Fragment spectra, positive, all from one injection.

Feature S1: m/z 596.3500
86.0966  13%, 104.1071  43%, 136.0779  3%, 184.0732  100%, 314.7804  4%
Candidate ion formulas, none certain: C35H51NO5P+, score 0.77. If right, neutral C35H50NO5P, [M+H]+. Assuming C35H51NO5P+: fragment formulas: 184.0732 C5H15NO4P+, 104.1071 C5H14NO+, 86.0966 C5H12N+. Elutes at 384 s.

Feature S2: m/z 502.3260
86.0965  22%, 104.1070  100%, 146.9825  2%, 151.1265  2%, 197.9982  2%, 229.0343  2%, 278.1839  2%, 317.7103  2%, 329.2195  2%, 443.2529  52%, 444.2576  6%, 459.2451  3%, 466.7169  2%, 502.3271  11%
Likely formula C24H50NO6P ([M+Na]+, ion C24H50NNaO6P+). Likely class: Glycerophospholipids. Elutes at 384 s.
Peak formulas, by exact mass: 502.3271: C24H50NNaO6P+ precursor | 443.2529: C21H41NaO6P+ (C3H9N lost) | 104.1070: C5H14NO+ | 86.0965: C5H12N+

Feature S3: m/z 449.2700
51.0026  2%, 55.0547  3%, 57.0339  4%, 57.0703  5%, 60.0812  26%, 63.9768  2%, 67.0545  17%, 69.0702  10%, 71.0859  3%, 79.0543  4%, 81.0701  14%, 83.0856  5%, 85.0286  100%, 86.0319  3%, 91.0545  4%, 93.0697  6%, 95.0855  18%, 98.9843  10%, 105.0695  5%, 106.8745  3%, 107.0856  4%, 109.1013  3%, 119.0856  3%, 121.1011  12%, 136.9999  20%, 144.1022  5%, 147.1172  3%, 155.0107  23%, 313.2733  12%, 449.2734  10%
Best ion formula, uncertain: C23H39NNaO6+. The selected precursor is its M+1 isotope peak. Elutes at 385 s.

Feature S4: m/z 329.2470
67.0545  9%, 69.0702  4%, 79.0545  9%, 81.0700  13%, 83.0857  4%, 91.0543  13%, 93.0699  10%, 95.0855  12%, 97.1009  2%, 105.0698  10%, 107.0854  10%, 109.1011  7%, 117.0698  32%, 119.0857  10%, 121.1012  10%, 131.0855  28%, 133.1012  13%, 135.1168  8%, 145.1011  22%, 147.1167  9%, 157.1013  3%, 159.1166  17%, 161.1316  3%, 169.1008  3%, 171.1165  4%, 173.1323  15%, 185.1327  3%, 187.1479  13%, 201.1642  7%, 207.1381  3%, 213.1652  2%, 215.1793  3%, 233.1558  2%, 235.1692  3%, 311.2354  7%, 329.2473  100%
Probably FA 22:5;O, C22H34O3, as [M+H-H2O]+. Elutes at 386 s.
Peak formulas, by exact mass: 329.2473: C22H33O2+ precursor | 235.1692: C15H23O2+ (C7H10 lost) | 215.1793: C16H23+ (C6H10O2 lost) | 207.1381: C13H19O2+ (C9H14 lost) | 201.1642: C15H21+ (C7H12O2 lost) | 187.1479: C14H19+ (C8H14O2 lost) | 185.1327: C14H17+ (C8H16O2 lost) | 173.1323: C13H17+ (C9H16O2 lost) | 171.1165: C13H15+ (C9H18O2 lost) | 169.1008: C13H13+ (C9H20O2 lost) | 161.1316: C12H17+ (C10H16O2 lost) | 159.1166: C12H15+ (C10H18O2 lost) | 157.1013: C12H13+ (C10H20O2 lost) | 147.1167: C11H15+ (C11H18O2 lost) | 145.1011: C11H13+ (C11H20O2 lost) | 135.1168: C10H15+ (C12H18O2 lost) | 133.1012: C10H13+ (C12H20O2 lost) | 131.0855: C10H11+ (C12H22O2 lost) | 121.1012: C9H13+ | 119.0857: C9H11+ | 117.0698: C9H9+ | 109.1011: C8H13+ | 107.0854: C8H11+ | 105.0698: C8H9+ | 97.1009: C7H13+ | 95.0855: C7H11+ | 93.0699: C7H9+ | 91.0543: C7H7+ | 83.0857: C6H11+ | 81.0700: C6H9+ | 79.0545: C6H7+ | 69.0702: C5H9+ | 67.0545: C5H7+

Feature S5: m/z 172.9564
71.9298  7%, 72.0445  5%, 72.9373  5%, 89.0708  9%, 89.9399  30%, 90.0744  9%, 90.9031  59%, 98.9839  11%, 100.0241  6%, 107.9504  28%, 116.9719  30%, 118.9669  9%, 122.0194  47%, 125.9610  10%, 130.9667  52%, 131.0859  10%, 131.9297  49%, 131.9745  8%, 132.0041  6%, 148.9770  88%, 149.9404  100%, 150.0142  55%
Reads as inorganic or metal-containing ion. Elutes at 388 s.

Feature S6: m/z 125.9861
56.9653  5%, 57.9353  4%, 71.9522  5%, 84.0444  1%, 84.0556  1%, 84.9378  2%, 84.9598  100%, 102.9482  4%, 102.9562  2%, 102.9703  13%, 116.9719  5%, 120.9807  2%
Reads as inorganic or metal-containing ion. Elutes at 388 s.

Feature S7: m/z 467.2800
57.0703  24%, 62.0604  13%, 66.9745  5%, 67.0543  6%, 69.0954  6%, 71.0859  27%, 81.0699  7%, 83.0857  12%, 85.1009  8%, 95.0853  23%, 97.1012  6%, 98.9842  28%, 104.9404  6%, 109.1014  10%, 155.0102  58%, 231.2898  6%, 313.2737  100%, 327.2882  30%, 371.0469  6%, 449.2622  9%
By mass alone: 109.1014 C8H13+, 97.1012 C7H13+, 95.0853 C7H11+, 85.1009 C6H13+, 83.0857 C6H11+, 81.0699 C6H9+, 71.0859 C5H11+, 67.0543 C5H7+, 62.0604 C2H8NO+, 57.0703 C4H9+. Elutes at 388 s.

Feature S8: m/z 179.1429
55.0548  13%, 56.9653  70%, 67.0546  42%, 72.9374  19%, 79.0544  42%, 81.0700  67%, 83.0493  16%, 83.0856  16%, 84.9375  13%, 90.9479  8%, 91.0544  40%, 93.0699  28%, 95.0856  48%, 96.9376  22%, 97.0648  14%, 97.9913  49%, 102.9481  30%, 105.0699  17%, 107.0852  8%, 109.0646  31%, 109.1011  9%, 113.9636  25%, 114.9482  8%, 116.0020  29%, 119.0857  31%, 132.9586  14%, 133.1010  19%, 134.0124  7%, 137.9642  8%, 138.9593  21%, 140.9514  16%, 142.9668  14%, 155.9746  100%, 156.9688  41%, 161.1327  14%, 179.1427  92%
The ion is C12H19O+. Elutes at 389 s.

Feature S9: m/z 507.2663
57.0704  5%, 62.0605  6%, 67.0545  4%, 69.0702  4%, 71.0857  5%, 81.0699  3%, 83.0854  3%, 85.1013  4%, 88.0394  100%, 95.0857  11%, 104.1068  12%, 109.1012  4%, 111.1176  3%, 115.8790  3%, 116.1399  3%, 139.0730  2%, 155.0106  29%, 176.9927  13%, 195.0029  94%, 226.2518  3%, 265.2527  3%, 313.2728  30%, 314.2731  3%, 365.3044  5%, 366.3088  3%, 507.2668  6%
Best ion formula, uncertain: C22H45NaO9P+. Elutes at 390 s.
Peak formulas, by exact mass: 507.2668: C22H45NaO9P+ precursor | 313.2728: C19H37O3+ (C3H8NaO6P lost) | 195.0029: C3H9NaO6P+ | 176.9927: C3H7NaO5P+ | 95.0857: C7H11+ | 85.1013: C6H13+ | 71.0857: C5H11+ | 69.0702: C5H9+ | 57.0704: C4H9+

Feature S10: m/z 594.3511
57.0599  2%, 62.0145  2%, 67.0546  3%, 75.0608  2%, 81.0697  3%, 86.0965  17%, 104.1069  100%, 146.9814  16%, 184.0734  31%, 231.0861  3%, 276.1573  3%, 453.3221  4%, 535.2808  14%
A weak lead: LPC 22:4, C30H54NO7P, [M+Na]+. This scan alone may not settle the call. Elutes at 390 s.
Peak formulas, by exact mass: 535.2808: C27H45NaO7P+ (C3H9N lost) | 146.9814: C2H5NaO4P+ | 104.1069: C5H14NO+ | 86.0965: C5H12N+

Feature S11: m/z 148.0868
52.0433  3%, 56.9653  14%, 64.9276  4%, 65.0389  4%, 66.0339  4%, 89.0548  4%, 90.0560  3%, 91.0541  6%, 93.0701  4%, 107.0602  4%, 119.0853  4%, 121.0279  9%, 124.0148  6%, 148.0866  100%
The ion is C8H10N3+. This scan alone may not settle the call. Elutes at 391 s.

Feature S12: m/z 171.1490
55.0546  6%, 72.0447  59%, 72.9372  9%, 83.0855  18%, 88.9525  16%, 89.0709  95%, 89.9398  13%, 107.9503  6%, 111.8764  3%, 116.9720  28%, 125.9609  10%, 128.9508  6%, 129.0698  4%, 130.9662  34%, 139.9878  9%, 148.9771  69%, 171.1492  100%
Tentatively 3-Cyclohexyl-1,1-dimethylurea, CN(C)C(=O)NC1CCCCC1 (C9H18N2O, [M+H]+). Elutes at 392 s.

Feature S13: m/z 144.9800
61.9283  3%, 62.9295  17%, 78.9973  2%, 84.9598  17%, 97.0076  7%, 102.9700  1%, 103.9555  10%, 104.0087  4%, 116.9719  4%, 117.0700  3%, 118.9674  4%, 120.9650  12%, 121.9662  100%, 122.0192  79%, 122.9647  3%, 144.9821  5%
Reads as inorganic or metal-containing ion. Elutes at 392 s.

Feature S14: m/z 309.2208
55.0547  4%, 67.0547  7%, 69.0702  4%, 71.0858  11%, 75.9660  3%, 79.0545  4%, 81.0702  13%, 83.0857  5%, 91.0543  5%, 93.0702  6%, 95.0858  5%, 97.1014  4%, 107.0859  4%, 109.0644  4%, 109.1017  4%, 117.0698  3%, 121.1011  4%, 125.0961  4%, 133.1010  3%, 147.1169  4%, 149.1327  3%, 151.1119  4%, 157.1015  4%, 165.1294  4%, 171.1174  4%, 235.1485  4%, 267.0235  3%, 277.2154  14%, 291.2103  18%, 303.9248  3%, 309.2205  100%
Best ion formula, uncertain: C22H29O+. This scan alone may not settle the call. Elutes at 393 s.
Peak formulas, by exact mass: 309.2205: C22H29O+ precursor | 291.2103: C22H27+ (H2O lost) | 235.1485: C18H19+ (C4H10O lost) | 171.1174: C13H15+ (C9H14O lost) | 157.1015: C12H13+ (C10H16O lost) | 151.1119: C10H15O+ (C12H14 lost) | 149.1327: C11H17+ (C11H12O lost) | 147.1169: C11H15+ (C11H14O lost) | 133.1010: C10H13+ (C12H16O lost) | 125.0961: C8H13O+ (C14H16 lost) | 121.1011: C9H13+ (C13H16O lost) | 117.0698: C9H9+ (C13H20O lost) | 109.1017: C8H13+ | 109.0644: C7H9O+ | 107.0859: C8H11+ | 97.1014: C7H13+ | 95.0858: C7H11+ | 93.0702: C7H9+ | 91.0543: C7H7+ | 83.0857: C6H11+ | 81.0702: C6H9+ | 79.0545: C6H7+ | 71.0858: C5H11+ | 69.0702: C5H9+ | 67.0547: C5H7+ | 55.0547: C4H7+

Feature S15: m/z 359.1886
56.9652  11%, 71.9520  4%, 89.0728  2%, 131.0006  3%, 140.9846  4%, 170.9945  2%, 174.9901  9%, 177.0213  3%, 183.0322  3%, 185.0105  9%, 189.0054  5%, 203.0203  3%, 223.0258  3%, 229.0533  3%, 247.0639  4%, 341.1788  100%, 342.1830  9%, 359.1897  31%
Reads as metal adduct ion. Elutes at 394 s.

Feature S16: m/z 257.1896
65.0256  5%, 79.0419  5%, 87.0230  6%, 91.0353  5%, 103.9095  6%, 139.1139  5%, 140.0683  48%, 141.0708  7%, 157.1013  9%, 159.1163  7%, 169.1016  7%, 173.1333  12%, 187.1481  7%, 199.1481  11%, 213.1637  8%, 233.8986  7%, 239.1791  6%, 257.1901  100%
The ion is C18H25O+. Elutes at 395 s.

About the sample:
Species: Mus musculus
MS platform: Q Exactive
Preparation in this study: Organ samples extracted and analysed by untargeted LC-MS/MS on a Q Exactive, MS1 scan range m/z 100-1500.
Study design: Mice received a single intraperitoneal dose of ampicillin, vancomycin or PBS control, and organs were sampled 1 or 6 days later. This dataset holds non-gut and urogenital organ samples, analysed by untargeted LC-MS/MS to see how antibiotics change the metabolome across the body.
Run details: sex: female; material: lung
Dataset: ABX 3D Mouse Plates 22-28
